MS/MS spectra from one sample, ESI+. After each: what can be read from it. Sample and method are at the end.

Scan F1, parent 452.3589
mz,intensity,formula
57.0337,2,
57.0704,31,C4H9+
59.0497,6,C3H7O+
71.0858,28,C5H11+
73.0287,56,C3H5O2+
80.9480,13,
85.1014,20,C6H13+
87.0439,4,C4H7O2+
89.0598,100,C4H9O2+
90.9765,12,
133.0858,62,C6H13O3+
134.0891,3,
149.0233,4,
151.9347,3,
162.9983,3,
177.1119,3,
239.1488,52,C10H23O6+
257.2477,4,
264.7745,3,
274.2468,3,
276.3075,3,
322.2848,3,
407.3364,18,C22H47O6+ loss of CH3NO
408.3416,5,
Interpretation: Ion C23H50NO7+, likely [M+NH4]+ of C23H46O7; structure open. Class: Carboxylic acids and derivatives. Observed at 5.0 min.
Chance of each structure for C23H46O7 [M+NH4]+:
- CCCCCCCCCCCCOCCOCCOCCOCCOCCOC=O (in silico), p=9%
- C=CCCCCCCCCCOCCOCCOCCOCCOCCOCCO, p=7%
- none of these, p=84%

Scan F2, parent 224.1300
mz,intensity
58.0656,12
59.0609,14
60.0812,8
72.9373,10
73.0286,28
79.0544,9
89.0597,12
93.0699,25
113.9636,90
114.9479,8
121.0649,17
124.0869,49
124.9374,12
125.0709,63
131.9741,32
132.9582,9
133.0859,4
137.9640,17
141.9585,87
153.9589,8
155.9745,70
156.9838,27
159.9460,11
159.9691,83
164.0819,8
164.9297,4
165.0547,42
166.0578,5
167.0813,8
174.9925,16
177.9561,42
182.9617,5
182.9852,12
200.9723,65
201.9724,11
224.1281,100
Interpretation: Small ions: 93.0699 C7H9+, 89.0597 C4H9O2+, 79.0544 C6H7+, 73.0286 C3H5O2+, 60.0812 C3H10N+, 58.0656 C3H8N+. Observed at 5.0 min.

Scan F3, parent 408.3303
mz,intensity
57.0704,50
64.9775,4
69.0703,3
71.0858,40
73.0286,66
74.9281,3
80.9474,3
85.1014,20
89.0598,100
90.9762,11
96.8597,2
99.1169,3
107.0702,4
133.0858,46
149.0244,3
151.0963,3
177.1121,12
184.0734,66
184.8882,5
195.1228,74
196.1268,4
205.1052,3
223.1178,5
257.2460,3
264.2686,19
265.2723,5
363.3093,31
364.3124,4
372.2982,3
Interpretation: Losses from the precursor: CH3NO to 363.3093. Small ions: 89.0598 C4H9O2+, 85.1014 C6H13+, 73.0286 C3H5O2+, 71.0858 C5H11+, 57.0704 C4H9+. Formula candidates: C21H46NO6+ (score 0.33, explains 83%). Observed at 5.0 min.

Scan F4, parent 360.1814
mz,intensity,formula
57.0703,2,
58.0657,2,
80.9480,9,
90.9768,3,
91.0540,3,
105.0334,38,C7H5O+
163.0753,100,C10H11O2+ loss of C10H15NO3
164.0788,11,
184.8886,10,
Interpretation: Tentatively Di(propylene glycol) dibenzoate, CC(COCC(C)OC(=O)c1ccccc1)OC(=O)c1ccccc1 (C20H22O5, [M+NH4]+). Class: Benzene and substituted derivatives. Observed at 5.1 min.
Chance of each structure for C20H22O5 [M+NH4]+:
- Di(propylene glycol) dibenzoate, CC(COCC(C)OC(=O)c1ccccc1)OC(=O)c1ccccc1, p=61%
- 2-(2-benzoyloxypropoxy)propyl benzoate, CC(COC(=O)c1ccccc1)OCC(C)OC(=O)c1ccccc1, p=14%
- 2-(1-benzoyloxypropan-2-yloxy)propyl benzoate, CC(COC(=O)c1ccccc1)OC(C)COC(=O)c1ccccc1, p=6%
- 3-(3-benzoyloxypropoxy)propyl benzoate, O=C(OCCCOCCCOC(=O)c1ccccc1)c1ccccc1, p=4%
- none of these, p=15%

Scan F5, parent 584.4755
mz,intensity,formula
56.9605,2,
57.0342,3,
57.0703,26,C4H9+
60.9738,2,
68.8800,2,
71.0858,21,C5H11+
73.0287,4,C3H5O2+
73.0650,3,
85.1013,21,C6H13+
87.0441,5,C4H7O2+
89.0598,100,C4H9O2+
90.0354,3,
95.9858,2,
97.1008,4,C7H13+
123.8808,2,
133.0858,60,C6H13O3+
138.1763,2,
177.1120,15,C8H17O4+
221.1377,4,C10H21O5+
262.2962,3,
330.2263,2,
371.2264,3,
Interpretation: Tentatively CCCCCCCCCCCCCCOCCOCCOCCOCCOCCOCCOCCOCCO or a related isomer (C30H62O9, [M+NH4]+). Class: Organooxygen compounds. Observed at 5.1 min.
Chance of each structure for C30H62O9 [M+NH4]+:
- CCCCCCCCCCCCCCOCCOCCOCCOCCOCCOCCOCCOCCO, p=60%
- none of these, p=40%

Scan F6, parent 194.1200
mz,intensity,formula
58.0656,16,C3H8N+ loss of C8H8O2
59.0496,1,
87.0439,3,C4H7O2+ loss of C7H9N
89.0597,25,
95.0492,1,
107.0490,2,
107.0701,2,
124.0867,2,
126.0660,1,
133.0858,5,
135.0440,49,C8H7O2+ loss of C3H9N
135.0659,2,
135.0914,3,
135.1165,3,C10H15+ loss of CHNO2
136.0473,5,
136.0867,8,
149.0597,2,C9H9O2+ loss of C2H7N
151.0959,3,
152.0816,3,
152.1179,2,
153.0648,2,
153.0773,2,
153.1019,2,
167.0700,2,
176.0818,1,
177.1637,2,
178.0973,2,
194.1172,100,C11H16NO2+ (precursor)
Interpretation: Ion C11H16NO2+, likely [M+H]+ of C11H15NO2; structure open. Observed at 5.1 min.

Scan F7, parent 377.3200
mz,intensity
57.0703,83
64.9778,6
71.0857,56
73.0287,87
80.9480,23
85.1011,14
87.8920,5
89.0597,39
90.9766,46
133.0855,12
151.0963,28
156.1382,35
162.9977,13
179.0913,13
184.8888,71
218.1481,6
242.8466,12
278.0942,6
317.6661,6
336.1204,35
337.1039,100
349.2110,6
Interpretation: Small ions: 89.0597 C4H9O2+, 85.1011 C6H13+, 73.0287 C3H5O2+, 71.0857 C5H11+, 57.0703 C4H9+. Observed at 5.1 min.

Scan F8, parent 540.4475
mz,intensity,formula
57.0703,25,C4H9+
64.9778,7,
71.0859,23,C5H11+
73.0651,7,C4H9O+
80.9480,2,
83.0856,3,
85.1012,16,C6H13+
87.0444,3,
89.0598,100,
90.0632,3,
90.9767,2,
97.1012,5,C7H13+
117.0909,3,
133.0858,52,
177.1122,19,
200.9524,6,
285.2778,2,
327.2006,11,C14H31O8+
447.3492,3,
Interpretation: Tentatively CCCCCCCCCCCCCCOCCOCCOCCOCCOCCOCCOCCO or a related isomer (C28H58O8, [M+NH4]+). Class: Organooxygen compounds. Observed at 5.1 min.
Chance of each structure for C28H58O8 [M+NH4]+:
- CCCCCCCCCCCCCCOCCOCCOCCOCCOCCOCCOCCO, p=62%
- none of these, p=38%

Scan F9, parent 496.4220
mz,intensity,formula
57.0703,21,C4H9+
71.0858,28,C5H11+
73.0287,3,
73.0651,6,C4H9O+
85.1013,17,C6H13+
89.0598,100,
90.0631,3,
97.1011,2,
133.0859,56,
177.1121,19,
195.1221,2,
283.1746,16,C12H27O7+
285.2781,3,
479.3929,10,C26H55O7+ loss of NH3
Interpretation: Tentatively 3,6,9,12,15,18-Hexaoxadotriacontan-1-ol, CCCCCCCCCCCCCCOCCOCCOCCOCCOCCOCCO or a related isomer (C26H54O7, [M+NH4]+). Class: Organooxygen compounds. Observed at 5.1 min.
Chance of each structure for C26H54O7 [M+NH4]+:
- 3,6,9,12,15,18-Hexaoxadotriacontan-1-ol, CCCCCCCCCCCCCCOCCOCCOCCOCCOCCOCCO, p=59%
- none of these, p=41%

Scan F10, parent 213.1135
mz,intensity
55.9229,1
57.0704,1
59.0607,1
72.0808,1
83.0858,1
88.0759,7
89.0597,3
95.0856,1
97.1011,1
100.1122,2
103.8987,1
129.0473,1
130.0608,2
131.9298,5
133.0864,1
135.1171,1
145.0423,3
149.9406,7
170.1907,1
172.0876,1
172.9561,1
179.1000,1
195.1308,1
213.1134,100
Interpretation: Best ion formula, uncertain: C11H17O4+. Possibly formed in the source. Observed at 5.1 min.

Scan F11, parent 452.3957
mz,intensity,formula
57.0704,20,C4H9+
69.0703,4,C5H9+
71.0859,24,C5H11+
73.0651,4,
80.9481,5,
85.1013,17,C6H13+
89.0598,100,
90.0631,3,
90.9767,3,
97.1012,4,
133.0859,50,
134.0892,4,
151.0965,4,C6H15O4+
177.1117,9,
239.1491,28,C10H23O6+
285.2779,3,
435.3687,13,C24H51O6+ loss of NH3
436.3726,5,
447.3485,3,
Interpretation: Tentatively CCCCCCCCCCCCCCOCCOCCOCCOCCOCCO or a related isomer (C24H50O6, [M+NH4]+). Class: Organooxygen compounds. Observed at 5.1 min.
Chance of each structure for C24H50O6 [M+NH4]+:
- CCCCCCCCCCCCCCOCCOCCOCCOCCOCCO, p=55%
- none of these, p=45%

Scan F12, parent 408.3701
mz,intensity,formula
57.0704,28,C4H9+
69.0704,4,
71.0858,28,C5H11+
73.0287,2,
85.1013,20,C6H13+
86.0966,4,
89.0598,100,
90.9766,2,
107.0704,8,C4H11O3+
133.0859,49,
134.0890,4,
149.0234,4,
151.0966,8,C6H15O4+
177.1119,10,
184.0733,23,
184.8886,2,
195.1227,64,C8H19O5+
196.1262,5,
264.2678,7,
391.3432,20,C22H47O5+ loss of NH3
392.3449,6,
Interpretation: Tentatively 2-[2-[2-(2-tetradecoxyethoxy)ethoxy]ethoxy]ethanol, CCCCCCCCCCCCCCOCCOCCOCCOCCO or a related isomer (C22H46O5, [M+NH4]+). Class: Organooxygen compounds. Observed at 5.1 min.
Chance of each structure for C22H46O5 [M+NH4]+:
- 2-[2-[2-(2-tetradecoxyethoxy)ethoxy]ethoxy]ethanol, CCCCCCCCCCCCCCOCCOCCOCCOCCO, p=69%
- none of these, p=31%

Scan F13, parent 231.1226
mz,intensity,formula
52.9001,1,
54.9458,1,
58.0655,1,C3H8N+ loss of C9H7N3O
78.0775,1,
82.0649,2,C5H8N+ loss of C7H7N3O
83.0607,11,C4H7N2+ loss of C8H8N2O
87.9769,7,
90.9767,11,
104.0078,6,
107.0602,11,C6H7N2+ loss of C6H8N2O
109.0758,1,C6H9N2+ loss of C6H6N2O
118.9491,2,
121.9724,3,
124.0869,5,C6H10N3+ loss of C6H5NO
130.0245,7,
148.0868,23,C8H10N3+ loss of C4H5NO
149.0713,21,C8H9N2O+ loss of C4H6N2
149.0818,4,C7H9N4+ loss of C5H6O
150.0661,27,C7H8N3O+ loss of C5H7N
162.9973,9,
165.9620,3,
172.0871,2,C10H10N3+ loss of C2H5NO
173.0310,2,
184.8889,15,
189.1134,19,C10H13N4+ loss of C2H2O
190.0580,3,
190.0967,22,C10H12N3O+ loss of C2H3N
231.1233,100,C12H15N4O+ (precursor)
Interpretation: Best ion formula, uncertain: C12H15N4O+. Observed at 5.1 min.

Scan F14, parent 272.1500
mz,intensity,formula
60.0719,2,
64.9777,2,
69.0704,2,
111.0802,2,C7H11O+ loss of C7H7N5
124.0870,16,C6H10N3+ loss of C8H8N2O
135.0032,8,
148.0868,5,C8H10N3+ loss of C6H8N2O
149.0713,4,C8H9N2O+ loss of C6H9N3
162.9978,4,
184.8889,13,
189.1137,3,C10H13N4+ loss of C4H5NO
190.0972,2,
213.1145,4,C12H13N4+ loss of C2H5NO
214.0978,3,C12H12N3O+ loss of C2H6N2
230.1399,59,C12H16N5+ loss of C2H2O
231.1236,21,C12H15N4O+ loss of C2H3N
231.1435,8,
232.0689,26,
256.2087,3,
272.1498,100,C14H18N5O+ (precursor)
Interpretation: Best ion formula, uncertain: C14H18N5O+. This ion alone may not settle the call. Observed at 5.1 min.

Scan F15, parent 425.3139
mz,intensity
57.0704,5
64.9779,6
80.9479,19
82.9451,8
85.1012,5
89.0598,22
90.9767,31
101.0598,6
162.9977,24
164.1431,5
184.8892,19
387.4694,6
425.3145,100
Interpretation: Composition C25H42N2NaO2+; not identified further. This ion alone may not settle the call. Observed at 5.1 min.

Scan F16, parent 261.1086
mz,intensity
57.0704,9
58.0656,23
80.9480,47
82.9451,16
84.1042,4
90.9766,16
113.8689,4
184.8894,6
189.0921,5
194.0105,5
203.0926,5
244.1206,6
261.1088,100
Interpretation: Small ions: 58.0656 C3H8N+, 57.0704 C4H9+. Observed at 5.2 min.

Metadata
Species: Homo sapiens
Acquired on: Q Exactive
Study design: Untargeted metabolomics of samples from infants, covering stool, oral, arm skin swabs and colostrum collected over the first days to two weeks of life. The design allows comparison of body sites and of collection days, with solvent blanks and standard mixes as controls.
Sample: method: C18 reverse phase, positive ESI, Q Exactive; extract: ethanol-water (9:1); run type: standard
Tags: SEED, untargeted metabolomics, fecal
Accession: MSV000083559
